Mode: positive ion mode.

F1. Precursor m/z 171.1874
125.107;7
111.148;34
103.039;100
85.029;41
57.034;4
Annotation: Formula: undetermined. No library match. The spectrum may be mixed. Retention 460 s. Collision energy 40.

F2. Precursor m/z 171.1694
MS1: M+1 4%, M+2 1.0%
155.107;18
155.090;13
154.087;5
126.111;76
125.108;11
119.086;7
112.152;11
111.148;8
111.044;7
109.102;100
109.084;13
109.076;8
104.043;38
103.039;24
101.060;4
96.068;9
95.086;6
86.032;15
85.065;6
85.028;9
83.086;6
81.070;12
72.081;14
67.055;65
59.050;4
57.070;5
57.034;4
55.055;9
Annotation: Neutral losses: C2H7N to 126.111. Formula: undetermined. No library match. Retention 453 s. Collision energy 40.

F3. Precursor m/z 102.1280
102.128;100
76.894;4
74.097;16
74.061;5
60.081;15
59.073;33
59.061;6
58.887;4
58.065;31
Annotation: C6H16N+; most likely C6H15N as [M+H]+. No structure assigned. Class: Organonitrogen compounds. Estimated probability 0.81. Retention 460 s. Collision energy 40.
Ranked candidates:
  trimethyl(propyl)azanium, CCC[N+](C)(C)C as [M]+ 11%
  Triethylamine, CCN(CC)CC as [M+H]+ 5%
  not listed 84%
Annotated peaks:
  58.065 C3H8N+ loss of C3H8
  60.081 C3H10N+ loss of C3H6
  74.097 C4H12N+ loss of C2H4
  102.128 precursor

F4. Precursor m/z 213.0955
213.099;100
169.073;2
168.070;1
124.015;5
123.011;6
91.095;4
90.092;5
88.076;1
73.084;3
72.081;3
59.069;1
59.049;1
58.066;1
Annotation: Fragments with one fitting formula: 90.092 C4H12NO+, 88.076 C4H10NO+, 59.049 C3H7O+, 58.066 C3H8N+. Formula: undetermined. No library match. The spectrum may be mixed. Retention 460 s. Collision energy 40.

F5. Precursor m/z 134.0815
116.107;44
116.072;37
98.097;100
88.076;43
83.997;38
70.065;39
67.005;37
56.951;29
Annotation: C5H12NO3+; most likely C5H11NO3 as [M+H]+. No structure assigned. The spectrum may be mixed. Retention 456 s. Collision energy 40.

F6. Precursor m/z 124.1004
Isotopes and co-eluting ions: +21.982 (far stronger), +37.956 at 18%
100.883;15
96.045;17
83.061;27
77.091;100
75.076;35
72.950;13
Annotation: Fragments with one fitting formula: 83.061 C4H7N2+. Formula: undetermined. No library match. Retention 457 s. Collision energy 40.

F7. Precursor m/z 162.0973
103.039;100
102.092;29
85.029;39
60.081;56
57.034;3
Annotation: Formula: undetermined. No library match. The spectrum may be mixed. Retention 460 s. Collision energy 40.

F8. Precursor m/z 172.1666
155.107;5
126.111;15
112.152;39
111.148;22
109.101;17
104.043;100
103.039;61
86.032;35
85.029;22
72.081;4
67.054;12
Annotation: Formula: undetermined. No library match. The spectrum may be mixed. Retention 459 s. Collision energy 40.

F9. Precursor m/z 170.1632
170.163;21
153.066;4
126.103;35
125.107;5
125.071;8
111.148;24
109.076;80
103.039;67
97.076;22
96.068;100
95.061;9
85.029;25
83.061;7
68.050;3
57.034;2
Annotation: Formula: undetermined. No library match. The spectrum may be mixed. Retention 459 s. Collision energy 40.

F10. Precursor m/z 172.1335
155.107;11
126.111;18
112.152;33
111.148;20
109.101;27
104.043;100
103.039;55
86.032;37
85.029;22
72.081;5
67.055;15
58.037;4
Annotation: Best ion formula, uncertain: C9H18NO2+. The spectrum may be mixed. Retention 458 s. Collision energy 40.

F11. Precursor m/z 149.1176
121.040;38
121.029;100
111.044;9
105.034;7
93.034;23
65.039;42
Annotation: Best ion formula, uncertain: C7H17O3+. The spectrum may be mixed. Retention 457 s. Collision energy 40.

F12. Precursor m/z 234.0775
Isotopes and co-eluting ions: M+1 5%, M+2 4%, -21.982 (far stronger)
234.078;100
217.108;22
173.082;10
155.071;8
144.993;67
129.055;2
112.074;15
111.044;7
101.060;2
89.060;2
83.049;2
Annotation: C7H17NNaO4S+; most likely C7H17NO4S as [M+Na]+. No structure assigned. Estimated probability 0.76. Retention 456 s. Collision energy 40.
Ranked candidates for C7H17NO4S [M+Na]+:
  C[N+](C)(CCO)CCCS(=O)(=O)[O-] 35%
  not listed 65%
Annotated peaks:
  111.044 C6H7O2+
  112.074 C4H11NNaO+
  144.993 C3H6NaO3S+ loss of C4H11NO
  234.078 precursor

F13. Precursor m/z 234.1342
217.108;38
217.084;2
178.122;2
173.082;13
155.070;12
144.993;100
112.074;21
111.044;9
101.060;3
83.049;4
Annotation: The ion is C10H20NO5+. The spectrum may be mixed. Retention 457 s. Collision energy 40.

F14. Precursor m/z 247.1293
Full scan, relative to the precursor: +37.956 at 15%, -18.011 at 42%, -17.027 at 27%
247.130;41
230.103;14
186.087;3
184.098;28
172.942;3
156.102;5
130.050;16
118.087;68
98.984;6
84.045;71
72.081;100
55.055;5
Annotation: Likely gamma-glutamylvaline, CC(C)C(NC(=O)CCC(N)C(=O)O)C(=O)O (C10H18N2O5, [M+H]+). Estimated probability 0.71. Retention 456 s. Collision energy 40.
Ranked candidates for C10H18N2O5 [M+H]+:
  gamma-glutamylvaline, CC(C)C(NC(=O)CCC(N)C(=O)O)C(=O)O 71%
  2-amino-5-[[(1S)-1-carboxybutyl]amino]-5-oxopentanoic acid, CCCC(NC(=O)CCC(N)C(=O)O)C(=O)O 4%
  not listed 25%
Annotated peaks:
  55.055 C4H7+
  72.081 C4H10N+ valine immonium
  84.045 C4H6NO+
  118.087 C5H12NO2+ (*NC(C(=O)O)C(C)C)
  130.050 C5H8NO3+ (*C(=O)CCC(N)C(=O)O)
  156.102 C8H14NO2+ loss of C2H5NO3
  184.098 C9H14NO3+ loss of CH5NO2
  230.103 C10H16NO5+ loss of NH3
  247.130 precursor

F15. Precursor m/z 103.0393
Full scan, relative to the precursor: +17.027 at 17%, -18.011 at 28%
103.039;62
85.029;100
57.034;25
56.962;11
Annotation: C4H7O3+; most likely C4H6O3 as [M+H]+. No structure assigned. Estimated probability 0.78. Retention 458 s. Collision energy 40.
Ranked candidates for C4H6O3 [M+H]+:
  Acetic anhydride, CC(=O)OC(C)=O 32%
  Acetoacetic acid, CC(=O)CC(=O)O 6%
  Succinic acid semialdehyde, O=CCCC(=O)O 6%
  not listed 56%
Annotated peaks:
  57.034 C3H5O+ loss of CH2O2
  85.029 C4H5O2+ loss of H2O
  103.039 precursor

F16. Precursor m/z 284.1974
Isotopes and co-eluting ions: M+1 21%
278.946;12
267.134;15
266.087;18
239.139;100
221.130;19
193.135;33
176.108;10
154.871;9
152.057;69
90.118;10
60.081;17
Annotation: Best ion formula, uncertain: C14H26N3O3+. A better scan would help confirm this. Estimated probability 0.72. Retention 458 s. Collision energy 40.
Annotated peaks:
  60.081 C3H10N+
  176.108 C11H14NO+
  193.135 C11H17N2O+ loss of C3H9NO2
  221.130 C12H17N2O2+ loss of C2H9NO
  239.139 C12H19N2O3+ loss of C2H7N

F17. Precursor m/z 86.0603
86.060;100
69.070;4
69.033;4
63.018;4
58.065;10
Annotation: C4H8NO+; most likely C4H7NO as [M+H]+. No structure assigned. Estimated probability 0.78. Retention 460 s. Collision energy 40.
Ranked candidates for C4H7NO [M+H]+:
  Methacrylamide, C=C(C)C(N)=O 36%
  2-methyl-2H-oxet-3-amine, CC1OC=C1N 9%
  3-aminobut-3-en-2-one, C=C(N)C(C)=O 6%
  not listed 49%
Annotated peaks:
  58.065 C3H8N+ loss of CO
  69.033 C4H5O+ loss of NH3
  86.060 precursor

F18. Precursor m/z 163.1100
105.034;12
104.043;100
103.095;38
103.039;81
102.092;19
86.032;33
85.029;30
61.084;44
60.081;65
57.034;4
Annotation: Fragments with one fitting formula: 102.092 C5H12NO+, 60.081 C3H10N+. Formula: undetermined. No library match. The spectrum may be mixed. Retention 458 s. Collision energy 40.

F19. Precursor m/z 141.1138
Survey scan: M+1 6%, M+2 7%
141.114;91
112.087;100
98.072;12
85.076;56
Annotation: Likely Methenamine, C1N2CN3CN1CN(C2)C3 or a close isomer (C6H12N4, [M+H]+). Estimated probability 0.80. Retention 455 s. Collision energy 40.
Ranked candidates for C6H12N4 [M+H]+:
  Methenamine, C1N2CN3CN1CN(C2)C3 40%
  1,2,3,4,5,6,7,8-octahydropyrazino[2,3-b]pyrazine, C1CNC2=C(N1)NCCN2 4%
  not listed 56%
Annotated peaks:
  85.076 C4H9N2+ loss of C2H4N2
  98.072 C4H8N3+ loss of C2H5N
  112.087 C5H10N3+ loss of CH3N
  141.114 precursor

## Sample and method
MS platform: Thermo Q Exactive HF-X Orbitrap
Sample metadata: run type: pooled QC; method: positive ion data-dependent MS/MS; chromatography: HILIC; SeQuant ZIC- pHILIC (150 x 2.1mm,5um); material: Blood (serum)
Data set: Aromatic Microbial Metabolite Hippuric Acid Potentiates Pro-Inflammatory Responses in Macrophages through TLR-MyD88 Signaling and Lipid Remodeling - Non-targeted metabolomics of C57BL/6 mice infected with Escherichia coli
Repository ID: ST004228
